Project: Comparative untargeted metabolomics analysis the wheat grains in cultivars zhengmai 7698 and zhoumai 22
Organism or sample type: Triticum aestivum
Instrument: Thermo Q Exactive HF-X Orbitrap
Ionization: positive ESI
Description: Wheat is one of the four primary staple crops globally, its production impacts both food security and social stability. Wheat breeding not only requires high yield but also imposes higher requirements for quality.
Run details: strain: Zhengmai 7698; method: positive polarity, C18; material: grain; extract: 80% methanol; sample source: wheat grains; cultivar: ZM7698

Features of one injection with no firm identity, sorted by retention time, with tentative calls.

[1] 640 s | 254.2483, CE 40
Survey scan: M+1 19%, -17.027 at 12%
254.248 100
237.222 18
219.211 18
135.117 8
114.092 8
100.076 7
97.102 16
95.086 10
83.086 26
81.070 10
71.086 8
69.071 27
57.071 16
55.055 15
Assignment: Mass differences fit NH3 to 237.222, H2O + NH3 to 219.211. Fragments: 237.222 C16H29O+, 219.211 C16H27+, 97.102 C7H13+, 83.086 C6H11+, 69.071 C5H9+, 57.071 C4H9+. Likely formula C16H31NO ([M+H]+, ion C16H32NO+). Likely class: Fatty Acyls.

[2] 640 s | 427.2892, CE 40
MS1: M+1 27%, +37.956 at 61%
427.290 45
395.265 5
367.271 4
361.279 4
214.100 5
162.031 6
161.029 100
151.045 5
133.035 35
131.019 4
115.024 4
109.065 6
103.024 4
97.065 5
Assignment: Low-mass fragments fit 109.065 C7H9O+, 97.065 C6H9O+. Formula: undetermined. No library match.

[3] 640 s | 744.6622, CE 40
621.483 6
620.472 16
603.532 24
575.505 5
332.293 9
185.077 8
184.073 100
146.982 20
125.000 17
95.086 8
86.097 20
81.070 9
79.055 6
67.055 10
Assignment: Low-mass fragments fit 86.097 C5H12N+, 81.070 C6H9+, 67.055 C5H7+. Formula: undetermined. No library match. The spectrum may be mixed.

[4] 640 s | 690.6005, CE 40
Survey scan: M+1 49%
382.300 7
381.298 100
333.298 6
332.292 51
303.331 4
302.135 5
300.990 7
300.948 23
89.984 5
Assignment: Best ion formula, uncertain: C41H81NNaO5+. Another ion of the same compound would help confirm this.

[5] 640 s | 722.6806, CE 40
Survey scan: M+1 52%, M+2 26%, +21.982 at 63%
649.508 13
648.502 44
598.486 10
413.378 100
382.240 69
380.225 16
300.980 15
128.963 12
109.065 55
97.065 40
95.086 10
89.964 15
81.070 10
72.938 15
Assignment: Main product ions: 413.378 C29H49O+, 109.065 C7H9O+, 97.065 C6H9O+. Tentatively the lipid CE 22:2 (C49H84O2, [M+NH4]+).

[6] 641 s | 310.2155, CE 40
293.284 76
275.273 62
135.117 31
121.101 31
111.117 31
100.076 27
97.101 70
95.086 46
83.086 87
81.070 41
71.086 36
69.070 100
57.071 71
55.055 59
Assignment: Low-mass fragments fit 83.086 C6H11+, 69.070 C5H9+, 57.071 C4H9+. Formula: undetermined. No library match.

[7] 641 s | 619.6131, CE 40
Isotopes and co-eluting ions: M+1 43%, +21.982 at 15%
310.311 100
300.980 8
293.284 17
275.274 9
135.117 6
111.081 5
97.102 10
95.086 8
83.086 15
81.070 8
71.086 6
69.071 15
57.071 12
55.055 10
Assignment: Main product ions: 310.311 C20H40NO+, 293.284 C20H37O+, 97.102 C7H13+, 83.086 C6H11+, 69.071 C5H9+, 57.071 C4H9+. Best ion formula, uncertain: C40H79N2O2+. Likely class: Fatty Acyls.

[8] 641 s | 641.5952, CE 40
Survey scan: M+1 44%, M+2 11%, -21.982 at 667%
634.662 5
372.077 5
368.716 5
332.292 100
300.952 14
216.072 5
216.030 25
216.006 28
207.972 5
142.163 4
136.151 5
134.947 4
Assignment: Best ion formula, uncertain: C40H78N2NaO2+. Another ion of the same compound would help confirm this.

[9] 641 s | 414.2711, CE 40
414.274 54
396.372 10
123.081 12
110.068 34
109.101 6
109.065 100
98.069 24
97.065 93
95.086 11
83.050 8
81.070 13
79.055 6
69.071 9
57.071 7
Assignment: Low-mass fragments fit 109.065 C7H9O+, 97.065 C6H9O+, 81.070 C6H9+. Formula: undetermined. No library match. The spectrum may be mixed.

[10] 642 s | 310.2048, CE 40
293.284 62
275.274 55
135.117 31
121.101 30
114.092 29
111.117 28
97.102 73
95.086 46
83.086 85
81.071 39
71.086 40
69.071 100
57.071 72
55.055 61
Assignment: Low-mass fragments fit 97.102 C7H13+, 83.086 C6H11+, 69.071 C5H9+. Candidate ion formulas, none certain: C14H32NO4S+ 0.20. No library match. The spectrum may be mixed.

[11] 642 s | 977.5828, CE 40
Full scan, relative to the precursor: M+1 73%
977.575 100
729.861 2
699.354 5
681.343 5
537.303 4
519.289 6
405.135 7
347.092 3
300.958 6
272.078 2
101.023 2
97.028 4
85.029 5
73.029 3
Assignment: Low-mass fragments fit 97.028 C5H5O2+, 85.029 C4H5O2+, 73.029 C3H5O2+. Formula: undetermined. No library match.

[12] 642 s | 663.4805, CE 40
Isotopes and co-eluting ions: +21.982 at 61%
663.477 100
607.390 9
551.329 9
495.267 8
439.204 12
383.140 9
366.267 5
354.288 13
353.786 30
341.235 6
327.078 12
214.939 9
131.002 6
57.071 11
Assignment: Low-mass fragments fit 57.071 C4H9+. Formula: undetermined. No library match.

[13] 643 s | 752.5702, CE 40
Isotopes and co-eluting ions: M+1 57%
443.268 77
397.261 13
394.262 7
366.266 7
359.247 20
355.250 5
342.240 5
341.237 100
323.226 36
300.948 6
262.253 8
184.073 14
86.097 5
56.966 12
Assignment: Tentatively the lipid PC 32:0;O (C40H81NO9P, [M]+). What was isolated is the M+2 isotope of that ion.

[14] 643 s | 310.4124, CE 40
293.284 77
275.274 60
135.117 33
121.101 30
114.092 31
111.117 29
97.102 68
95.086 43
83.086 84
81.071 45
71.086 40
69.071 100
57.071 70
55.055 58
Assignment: Low-mass fragments fit 83.086 C6H11+, 69.071 C5H9+, 57.071 C4H9+. Formula: undetermined. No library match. The spectrum may be mixed.

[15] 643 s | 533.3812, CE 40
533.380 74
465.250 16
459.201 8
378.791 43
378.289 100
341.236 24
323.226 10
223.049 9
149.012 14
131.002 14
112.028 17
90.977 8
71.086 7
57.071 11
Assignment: Low-mass fragments fit 71.086 C5H11+, 57.071 C4H9+. Formula: undetermined. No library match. The spectrum may be mixed.
